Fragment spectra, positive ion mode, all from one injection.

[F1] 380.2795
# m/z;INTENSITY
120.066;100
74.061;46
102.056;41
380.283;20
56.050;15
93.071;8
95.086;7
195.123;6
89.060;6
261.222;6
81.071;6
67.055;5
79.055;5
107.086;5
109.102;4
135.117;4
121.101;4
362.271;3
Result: Likely formula C22H37NO4 ([M+H]+, ion C22H38NO4+). Retention 23.0 min.
Peak assignments: 56.050 = C3H6N+ | 67.055 = C5H7+ | 74.061 = C3H8NO+ | 79.055 = C6H7+ | 81.071 = C6H9+ | 93.071 = C7H9+ | 95.086 = C7H11+ | 102.056 = C4H8NO2+ | 107.086 = C8H11+ | 109.102 = C8H13+ | 120.066 = C4H10NO3+ | 261.222 = C18H29O+ | 380.283 = C22H38NO4+ (precursor)

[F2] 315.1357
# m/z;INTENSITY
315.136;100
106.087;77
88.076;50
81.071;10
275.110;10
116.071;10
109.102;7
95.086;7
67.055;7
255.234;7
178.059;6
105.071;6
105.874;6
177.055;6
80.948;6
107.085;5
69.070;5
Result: Composition C17H24KO3+; not identified further. Another ion of the same compound would help confirm this. Retention 23.0 min.

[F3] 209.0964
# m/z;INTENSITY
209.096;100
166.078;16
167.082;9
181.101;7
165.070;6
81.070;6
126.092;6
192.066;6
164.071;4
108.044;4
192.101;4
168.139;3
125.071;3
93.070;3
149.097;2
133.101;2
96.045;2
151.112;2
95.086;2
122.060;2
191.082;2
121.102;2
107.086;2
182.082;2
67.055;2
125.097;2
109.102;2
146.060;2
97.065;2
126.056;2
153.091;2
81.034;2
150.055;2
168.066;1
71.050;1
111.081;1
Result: Tentative composition C15H13O+. Retention 23.1 min.

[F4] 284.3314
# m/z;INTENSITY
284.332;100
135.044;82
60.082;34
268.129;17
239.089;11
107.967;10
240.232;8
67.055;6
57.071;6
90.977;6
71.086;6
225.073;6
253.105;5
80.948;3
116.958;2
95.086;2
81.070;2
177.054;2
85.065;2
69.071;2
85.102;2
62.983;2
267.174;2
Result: Composition C19H42N+; not identified further. Retention 23.0 min.

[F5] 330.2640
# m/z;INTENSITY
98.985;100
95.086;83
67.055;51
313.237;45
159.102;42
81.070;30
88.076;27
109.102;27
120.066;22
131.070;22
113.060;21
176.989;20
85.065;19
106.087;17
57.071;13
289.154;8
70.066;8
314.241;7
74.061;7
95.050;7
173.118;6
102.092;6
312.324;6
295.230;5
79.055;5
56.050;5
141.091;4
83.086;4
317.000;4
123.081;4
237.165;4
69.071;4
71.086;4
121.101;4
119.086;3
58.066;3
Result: Composition C18H36NO4+; not identified further. Retention 23.0 min.
Peak assignments: 57.071 = C4H9+ | 67.055 = C5H7+ | 79.055 = C6H7+ | 81.070 = C6H9+ | 83.086 = C6H11+ | 85.065 = C5H9O+ | 95.050 = C6H7O+ | 95.086 = C7H11+ | 109.102 = C8H13+ | 113.060 = C6H9O2+ | 123.081 = C8H11O+ | 131.070 = C6H11O3+ | 141.091 = C8H13O2+ | 159.102 = C8H15O3+ | 173.118 = C9H17O3+

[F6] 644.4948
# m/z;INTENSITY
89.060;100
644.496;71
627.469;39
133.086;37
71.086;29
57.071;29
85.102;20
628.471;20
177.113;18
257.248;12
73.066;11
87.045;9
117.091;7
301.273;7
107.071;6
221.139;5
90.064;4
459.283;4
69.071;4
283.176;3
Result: Tentatively CCCCCCCCCCCCOCCOCCOCCOCCOCCOCCOCCOCCOCCOCCO or a related isomer (C32H66O11, [M+NH4]+). Retention 23.0 min.
Peak assignments: 57.071 = C4H9+ | 71.086 = C5H11+ | 73.066 = C4H9O+ | 85.102 = C6H13+ | 87.045 = C4H7O2+ | 89.060 = C4H9O2+ | 107.071 = C4H11O3+ | 117.091 = C6H13O2+ | 133.086 = C6H13O3+ | 177.113 = C8H17O4+ | 221.139 = C10H21O5+ | 257.248 = C16H33O2+ | 627.469 = C32H67O11+ (loss of NH3) | 644.496 = C32H70NO11+ (precursor)
Structure candidates for C32H66O11 [M+NH4]+, most likely first: CCCCCCCCCCCCOCCOCCOCCOCCOCCOCCOCCOCCOCCOCCO, p=0.52 | other, p=0.48

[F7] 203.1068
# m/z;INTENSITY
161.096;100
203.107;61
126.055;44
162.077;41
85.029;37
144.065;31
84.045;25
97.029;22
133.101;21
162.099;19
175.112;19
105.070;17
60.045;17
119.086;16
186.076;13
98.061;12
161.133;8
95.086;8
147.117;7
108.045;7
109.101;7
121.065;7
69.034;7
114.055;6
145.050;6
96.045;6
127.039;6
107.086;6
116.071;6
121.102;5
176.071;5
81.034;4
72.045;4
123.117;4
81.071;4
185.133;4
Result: Tentative composition C13H15O2+. Retention 23.0 min.
Peak assignments: 69.034 = C4H5O+ | 81.034 = C5H5O+ | 81.071 = C6H9+ | 85.029 = C4H5O2+ | 95.086 = C7H11+ | 97.029 = C5H5O2+ | 105.070 = C8H9+ (loss of C5H6O2) | 107.086 = C8H11+ (loss of C5H4O2) | 119.086 = C9H11+ (loss of C4H4O2) | 121.065 = C8H9O+ (loss of C5H6O) | 121.102 = C9H13+ (loss of C4H2O2) | 133.101 = C10H13+ (loss of C3H2O2) | 147.117 = C11H15+ (loss of C2O2) | 161.096 = C11H13O+ (loss of C2H2O) | 175.112 = C12H15O+ (loss of CO) | 203.107 = C13H15O2+ (precursor)

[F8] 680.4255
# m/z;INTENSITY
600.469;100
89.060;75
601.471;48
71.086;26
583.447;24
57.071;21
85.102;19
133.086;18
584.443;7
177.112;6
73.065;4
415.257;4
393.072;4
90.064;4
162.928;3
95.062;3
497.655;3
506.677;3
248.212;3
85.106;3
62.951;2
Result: Tentative composition C30H66NO13S+. Retention 23.0 min.

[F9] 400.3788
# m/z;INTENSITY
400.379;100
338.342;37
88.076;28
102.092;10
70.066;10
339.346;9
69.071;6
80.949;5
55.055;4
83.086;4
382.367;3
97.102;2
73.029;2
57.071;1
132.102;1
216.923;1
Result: Likely formula C24H49NO3 ([M+H]+, ion C24H50NO3+). Retention 23.1 min.
Peak assignments: 55.055 = C4H7+ | 57.071 = C4H9+ | 69.071 = C5H9+ | 70.066 = C4H8N+ | 73.029 = C3H5O2+ | 83.086 = C6H11+ | 88.076 = C4H10NO+ | 97.102 = C7H13+ | 102.092 = C5H12NO+ | 338.342 = C22H44NO+ (loss of C2H6O2) | 400.379 = C24H50NO3+ (precursor)
Structure candidates, most likely first: CCCCCCCCC=CCCCCCCCCN(CCO)CCOCCO as [M+H]+, p=0.34 | tris(2-hydroxyethyl)-[(Z)-octadec-9-enyl]azanium, CCCCCCCCC=CCCCCCCCC[N+](CCO)(CCO)CCO as [M]+, p=0.04 | other, p=0.62

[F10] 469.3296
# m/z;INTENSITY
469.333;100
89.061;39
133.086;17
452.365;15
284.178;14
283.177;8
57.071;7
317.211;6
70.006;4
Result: Tentative composition C28H46NaO4+. The call may need more than this one scan. Retention 23.1 min.
Peak assignments: 57.071 = C4H9+ | 469.333 = C28H46NaO4+ (precursor)

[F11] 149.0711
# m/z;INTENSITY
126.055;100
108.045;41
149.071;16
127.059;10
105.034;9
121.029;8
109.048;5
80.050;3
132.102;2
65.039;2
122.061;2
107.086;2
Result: Tentative composition C8H9N2O+. Much of the strong signal is not assigned to this ion. Retention 23.0 min.

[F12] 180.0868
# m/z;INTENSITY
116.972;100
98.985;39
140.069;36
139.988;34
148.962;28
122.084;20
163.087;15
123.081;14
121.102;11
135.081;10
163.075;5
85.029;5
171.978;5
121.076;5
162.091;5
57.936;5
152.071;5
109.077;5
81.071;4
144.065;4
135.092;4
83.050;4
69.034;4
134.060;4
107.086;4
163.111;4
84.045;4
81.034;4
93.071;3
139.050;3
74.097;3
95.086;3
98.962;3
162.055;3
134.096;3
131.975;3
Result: Tentative composition C6H14NO5+. Much of the strong signal is not assigned to this ion. Retention 23.0 min.

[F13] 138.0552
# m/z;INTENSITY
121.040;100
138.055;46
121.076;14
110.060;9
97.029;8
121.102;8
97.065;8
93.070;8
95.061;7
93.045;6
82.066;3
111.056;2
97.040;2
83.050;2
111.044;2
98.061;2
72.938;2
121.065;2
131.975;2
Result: Tentative composition C7H8NO2+. Much of the strong signal is not assigned to this ion. Retention 23.1 min.

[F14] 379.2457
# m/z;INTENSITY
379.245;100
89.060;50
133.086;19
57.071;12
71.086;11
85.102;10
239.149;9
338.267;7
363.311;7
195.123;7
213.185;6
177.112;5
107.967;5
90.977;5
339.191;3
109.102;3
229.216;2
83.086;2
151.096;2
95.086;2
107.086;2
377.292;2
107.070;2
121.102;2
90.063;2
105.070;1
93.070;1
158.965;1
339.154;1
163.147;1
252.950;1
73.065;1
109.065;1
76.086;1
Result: Low-mass fragments fit 133.086 C6H13O3+, 89.060 C4H9O2+, 85.102 C6H13+, 71.086 C5H11+. Commonly read as 133.086 (polyethylene glycol unit), 89.060 (polyethylene glycol unit), though other structures fit. Retention 23.0 min.

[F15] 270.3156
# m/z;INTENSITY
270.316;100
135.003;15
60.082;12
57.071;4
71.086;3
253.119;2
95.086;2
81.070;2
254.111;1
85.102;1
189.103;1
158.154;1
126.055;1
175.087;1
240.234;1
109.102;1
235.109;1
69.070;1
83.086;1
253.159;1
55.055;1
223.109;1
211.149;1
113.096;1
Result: Tentative composition C18H40N+. The call may need more than this one scan. Retention 23.0 min.

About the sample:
Source: Cyrtopodium glutiniferum
Instrument: Q Exactive Plus
Preparation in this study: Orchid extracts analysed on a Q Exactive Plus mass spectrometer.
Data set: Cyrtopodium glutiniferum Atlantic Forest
